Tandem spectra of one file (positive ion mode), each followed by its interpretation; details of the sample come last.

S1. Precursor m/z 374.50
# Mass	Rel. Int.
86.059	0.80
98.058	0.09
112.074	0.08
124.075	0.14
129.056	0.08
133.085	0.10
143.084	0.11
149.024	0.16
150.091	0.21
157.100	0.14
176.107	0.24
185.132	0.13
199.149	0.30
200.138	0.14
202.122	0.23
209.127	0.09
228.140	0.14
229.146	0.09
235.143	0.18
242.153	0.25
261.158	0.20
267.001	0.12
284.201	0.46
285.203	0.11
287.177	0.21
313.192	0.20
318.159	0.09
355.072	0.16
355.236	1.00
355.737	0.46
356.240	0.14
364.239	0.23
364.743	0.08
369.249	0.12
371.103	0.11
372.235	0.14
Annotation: Likely siloxane background ion. A better scan would help confirm this. Eluted at 8.7 min.

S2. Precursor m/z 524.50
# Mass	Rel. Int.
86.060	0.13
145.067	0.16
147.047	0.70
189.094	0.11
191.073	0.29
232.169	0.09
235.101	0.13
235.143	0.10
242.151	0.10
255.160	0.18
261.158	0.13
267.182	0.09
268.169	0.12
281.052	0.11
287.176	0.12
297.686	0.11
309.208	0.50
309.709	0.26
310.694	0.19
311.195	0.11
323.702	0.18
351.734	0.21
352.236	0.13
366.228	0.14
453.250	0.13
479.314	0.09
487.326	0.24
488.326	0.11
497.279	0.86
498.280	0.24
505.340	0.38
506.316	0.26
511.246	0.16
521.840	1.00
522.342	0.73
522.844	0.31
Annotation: Likely siloxane background ion. A better scan would help confirm this. Eluted at 8.7 min.

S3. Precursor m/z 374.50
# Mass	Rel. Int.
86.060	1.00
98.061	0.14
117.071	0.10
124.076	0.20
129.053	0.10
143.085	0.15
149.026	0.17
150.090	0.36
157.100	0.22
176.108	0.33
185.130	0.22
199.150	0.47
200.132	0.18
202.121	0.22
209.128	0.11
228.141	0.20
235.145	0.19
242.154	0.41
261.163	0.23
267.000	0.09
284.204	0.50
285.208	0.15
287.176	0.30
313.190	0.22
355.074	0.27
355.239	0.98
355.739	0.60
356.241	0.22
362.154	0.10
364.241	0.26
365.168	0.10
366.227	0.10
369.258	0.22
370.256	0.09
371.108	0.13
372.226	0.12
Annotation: Likely siloxane background ion. A better scan would help confirm this. Eluted at 8.8 min.

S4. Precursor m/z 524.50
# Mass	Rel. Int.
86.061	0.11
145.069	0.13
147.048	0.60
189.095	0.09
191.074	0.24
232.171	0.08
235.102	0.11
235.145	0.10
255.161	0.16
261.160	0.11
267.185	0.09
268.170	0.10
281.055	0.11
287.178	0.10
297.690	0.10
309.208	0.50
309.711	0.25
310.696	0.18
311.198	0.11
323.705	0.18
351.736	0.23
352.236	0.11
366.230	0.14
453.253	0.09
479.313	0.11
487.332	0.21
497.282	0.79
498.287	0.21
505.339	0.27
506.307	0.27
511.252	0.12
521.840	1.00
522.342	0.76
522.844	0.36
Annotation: Likely siloxane background ion. A better scan would help confirm this. Eluted at 8.8 min.

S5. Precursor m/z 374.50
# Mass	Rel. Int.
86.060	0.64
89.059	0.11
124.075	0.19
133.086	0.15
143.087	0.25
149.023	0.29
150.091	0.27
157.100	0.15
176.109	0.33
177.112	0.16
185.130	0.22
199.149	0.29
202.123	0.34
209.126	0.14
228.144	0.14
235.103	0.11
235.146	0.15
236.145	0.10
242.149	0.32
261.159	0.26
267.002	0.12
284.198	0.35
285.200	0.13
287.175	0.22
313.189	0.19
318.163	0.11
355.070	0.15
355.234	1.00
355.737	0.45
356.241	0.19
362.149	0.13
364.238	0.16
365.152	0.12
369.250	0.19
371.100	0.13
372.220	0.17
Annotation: Likely siloxane background ion. A better scan would help confirm this. Eluted at 8.8 min.

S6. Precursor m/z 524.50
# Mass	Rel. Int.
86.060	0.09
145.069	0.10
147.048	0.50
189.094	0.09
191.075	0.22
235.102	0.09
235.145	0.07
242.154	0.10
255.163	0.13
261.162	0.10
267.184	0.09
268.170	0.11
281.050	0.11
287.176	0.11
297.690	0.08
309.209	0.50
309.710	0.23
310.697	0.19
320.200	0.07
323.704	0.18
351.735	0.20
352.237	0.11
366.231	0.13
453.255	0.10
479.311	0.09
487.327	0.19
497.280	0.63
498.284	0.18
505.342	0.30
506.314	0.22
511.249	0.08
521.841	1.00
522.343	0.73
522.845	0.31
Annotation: Likely siloxane background ion. A better scan would help confirm this. Eluted at 8.8 min.

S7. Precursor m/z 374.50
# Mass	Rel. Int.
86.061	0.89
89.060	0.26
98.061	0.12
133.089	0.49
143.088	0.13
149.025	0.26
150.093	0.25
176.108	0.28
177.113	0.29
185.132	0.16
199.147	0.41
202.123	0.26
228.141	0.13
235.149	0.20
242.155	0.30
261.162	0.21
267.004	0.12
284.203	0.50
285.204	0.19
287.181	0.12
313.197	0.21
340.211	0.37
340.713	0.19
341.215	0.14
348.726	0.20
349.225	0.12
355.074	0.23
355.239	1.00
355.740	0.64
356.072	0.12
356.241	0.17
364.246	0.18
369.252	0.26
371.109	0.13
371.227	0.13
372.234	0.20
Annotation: Likely siloxane background ion. A better scan would help confirm this. Eluted at 8.8 min.

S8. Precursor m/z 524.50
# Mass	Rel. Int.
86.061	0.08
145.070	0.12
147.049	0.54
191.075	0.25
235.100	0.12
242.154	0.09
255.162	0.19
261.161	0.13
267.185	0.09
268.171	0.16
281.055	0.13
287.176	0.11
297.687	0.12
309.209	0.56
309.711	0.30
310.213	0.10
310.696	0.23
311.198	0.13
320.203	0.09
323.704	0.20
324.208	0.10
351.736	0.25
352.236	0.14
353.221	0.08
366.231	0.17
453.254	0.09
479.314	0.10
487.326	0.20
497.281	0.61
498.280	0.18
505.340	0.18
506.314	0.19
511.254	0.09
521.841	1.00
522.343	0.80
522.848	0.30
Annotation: Likely siloxane background ion. A better scan would help confirm this. Eluted at 8.8 min.

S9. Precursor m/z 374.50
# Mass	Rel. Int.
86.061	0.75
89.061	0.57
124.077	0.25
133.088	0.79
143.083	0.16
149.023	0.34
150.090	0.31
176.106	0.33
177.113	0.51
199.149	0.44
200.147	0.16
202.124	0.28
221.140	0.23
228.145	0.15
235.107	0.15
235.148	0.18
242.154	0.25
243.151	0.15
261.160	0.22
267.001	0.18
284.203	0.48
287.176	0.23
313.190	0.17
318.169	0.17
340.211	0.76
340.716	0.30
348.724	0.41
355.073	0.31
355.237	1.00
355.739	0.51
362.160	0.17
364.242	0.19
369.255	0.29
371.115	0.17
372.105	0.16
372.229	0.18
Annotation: Likely siloxane background ion. A better scan would help confirm this. Eluted at 8.8 min.

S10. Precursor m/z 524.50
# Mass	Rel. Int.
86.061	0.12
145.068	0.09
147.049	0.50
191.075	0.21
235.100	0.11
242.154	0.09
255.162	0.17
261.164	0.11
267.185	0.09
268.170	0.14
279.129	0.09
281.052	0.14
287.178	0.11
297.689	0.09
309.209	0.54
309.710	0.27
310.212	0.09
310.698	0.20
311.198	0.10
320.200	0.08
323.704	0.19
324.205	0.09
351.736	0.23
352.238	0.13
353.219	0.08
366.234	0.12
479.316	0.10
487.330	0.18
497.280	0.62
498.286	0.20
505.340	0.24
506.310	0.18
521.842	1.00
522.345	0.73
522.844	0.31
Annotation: Likely siloxane background ion. A better scan would help confirm this. Eluted at 8.8 min.

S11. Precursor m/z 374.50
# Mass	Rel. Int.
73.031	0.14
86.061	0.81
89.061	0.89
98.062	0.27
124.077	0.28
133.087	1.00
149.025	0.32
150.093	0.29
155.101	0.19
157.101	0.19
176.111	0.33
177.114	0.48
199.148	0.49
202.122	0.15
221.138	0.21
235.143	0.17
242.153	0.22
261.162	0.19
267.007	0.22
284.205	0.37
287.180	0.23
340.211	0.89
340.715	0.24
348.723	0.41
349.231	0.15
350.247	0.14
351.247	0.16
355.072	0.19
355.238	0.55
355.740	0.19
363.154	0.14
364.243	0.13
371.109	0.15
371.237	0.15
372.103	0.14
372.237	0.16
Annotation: Likely siloxane background ion. A better scan would help confirm this. Eluted at 8.8 min.

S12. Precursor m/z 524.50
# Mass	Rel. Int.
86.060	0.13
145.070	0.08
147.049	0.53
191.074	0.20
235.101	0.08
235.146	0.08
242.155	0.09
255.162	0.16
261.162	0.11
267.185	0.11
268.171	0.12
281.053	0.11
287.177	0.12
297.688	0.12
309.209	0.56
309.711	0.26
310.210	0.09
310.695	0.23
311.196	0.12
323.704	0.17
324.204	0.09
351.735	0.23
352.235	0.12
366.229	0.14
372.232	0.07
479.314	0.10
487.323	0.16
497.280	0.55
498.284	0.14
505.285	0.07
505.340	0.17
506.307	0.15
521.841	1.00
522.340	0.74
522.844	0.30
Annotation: Likely siloxane background ion. A better scan would help confirm this. Eluted at 8.8 min.

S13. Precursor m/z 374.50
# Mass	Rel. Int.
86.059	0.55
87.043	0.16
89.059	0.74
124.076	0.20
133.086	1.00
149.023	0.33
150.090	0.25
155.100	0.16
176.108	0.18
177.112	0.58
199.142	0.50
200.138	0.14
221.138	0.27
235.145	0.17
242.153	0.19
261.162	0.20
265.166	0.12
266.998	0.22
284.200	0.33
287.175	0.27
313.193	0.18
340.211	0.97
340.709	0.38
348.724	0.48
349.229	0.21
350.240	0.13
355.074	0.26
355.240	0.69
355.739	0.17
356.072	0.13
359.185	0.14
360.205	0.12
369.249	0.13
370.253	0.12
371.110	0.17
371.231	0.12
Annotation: Likely siloxane background ion. A better scan would help confirm this. Eluted at 8.8 min.

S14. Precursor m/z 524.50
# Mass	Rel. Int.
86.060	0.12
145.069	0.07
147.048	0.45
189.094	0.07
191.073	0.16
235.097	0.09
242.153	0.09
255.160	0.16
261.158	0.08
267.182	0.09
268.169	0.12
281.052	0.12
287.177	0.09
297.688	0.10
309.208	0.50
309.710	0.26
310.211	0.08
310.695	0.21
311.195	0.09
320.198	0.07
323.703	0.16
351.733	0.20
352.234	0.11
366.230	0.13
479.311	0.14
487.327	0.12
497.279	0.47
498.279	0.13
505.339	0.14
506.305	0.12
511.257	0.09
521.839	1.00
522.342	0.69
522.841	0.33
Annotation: Likely siloxane background ion. A better scan would help confirm this. Eluted at 8.8 min.

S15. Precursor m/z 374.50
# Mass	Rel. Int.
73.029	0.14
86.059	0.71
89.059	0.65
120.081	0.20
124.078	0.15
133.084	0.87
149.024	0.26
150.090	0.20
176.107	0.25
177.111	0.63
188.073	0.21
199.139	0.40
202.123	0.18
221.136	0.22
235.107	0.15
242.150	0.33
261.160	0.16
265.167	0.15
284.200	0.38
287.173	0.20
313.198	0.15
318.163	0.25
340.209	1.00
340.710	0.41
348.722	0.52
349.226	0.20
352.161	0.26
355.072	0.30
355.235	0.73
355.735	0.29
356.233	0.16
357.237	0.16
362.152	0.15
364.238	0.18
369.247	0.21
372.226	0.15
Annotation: Likely siloxane background ion. A better scan would help confirm this. Eluted at 8.8 min.

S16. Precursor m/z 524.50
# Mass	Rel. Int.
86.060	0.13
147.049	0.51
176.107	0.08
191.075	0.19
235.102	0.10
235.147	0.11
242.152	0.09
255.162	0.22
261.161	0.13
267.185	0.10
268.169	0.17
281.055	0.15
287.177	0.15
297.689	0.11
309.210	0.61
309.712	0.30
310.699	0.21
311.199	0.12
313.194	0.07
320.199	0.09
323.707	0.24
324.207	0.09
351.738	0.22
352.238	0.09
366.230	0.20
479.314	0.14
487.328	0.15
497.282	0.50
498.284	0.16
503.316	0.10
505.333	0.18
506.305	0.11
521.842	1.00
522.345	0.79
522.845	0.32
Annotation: Likely siloxane background ion. A better scan would help confirm this. Eluted at 8.8 min.

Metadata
Source: Homo sapiens
Mass spectrometer: TripleTOF 5600+
Study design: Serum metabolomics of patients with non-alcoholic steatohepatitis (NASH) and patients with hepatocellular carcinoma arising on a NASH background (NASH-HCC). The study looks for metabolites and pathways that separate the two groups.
Sample: method: SWATH positive mode; material: serum; clinical group: NASH without carcinoma
Project: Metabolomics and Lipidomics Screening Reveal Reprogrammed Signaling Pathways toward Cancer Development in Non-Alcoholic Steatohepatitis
Keywords: NASH, HCC, Cancer, Metabolomics
